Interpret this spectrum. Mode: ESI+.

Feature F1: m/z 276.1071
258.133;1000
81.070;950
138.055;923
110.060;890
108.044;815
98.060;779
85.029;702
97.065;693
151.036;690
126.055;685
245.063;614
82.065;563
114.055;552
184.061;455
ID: Tentative composition C11H18NO7+. Estimated probability 0.86. RT = 0.6 min.
Annotated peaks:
m/z 184.061 C8H10NO4+ (C3H8O3 lost)
m/z 138.055 C7H8NO2+
m/z 126.055 C6H8NO2+
m/z 114.055 C5H8NO2+
m/z 110.060 C6H8NO+
m/z 108.044 C6H6NO+
m/z 98.060 C5H8NO+
m/z 97.065 C6H9O+
m/z 85.029 C4H5O2+
m/z 82.065 C5H8N+
m/z 81.070 C6H9+
Structure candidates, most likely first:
N-Acetylmuramic acid, CC(=O)NC(C=O)C(OC(C)C(=O)O)C(O)C(O)CO as [M+H-H2O]+ 33%
CC(=O)NC1C(O)OCC(OC(C)=O)C1OC(C)=O as [M+H]+ 4%
not listed 63%

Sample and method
Source: Mus musculus
Instrument: Q Exactive
Preparation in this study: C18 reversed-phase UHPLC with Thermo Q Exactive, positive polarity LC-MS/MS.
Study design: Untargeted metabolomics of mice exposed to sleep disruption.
Strain: C57BL/6N
Treatment: sleep disruption (group not specified)
Method: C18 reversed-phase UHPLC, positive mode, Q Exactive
Study: ONR MouseStudy
Keywords: Sleep disruption
Repository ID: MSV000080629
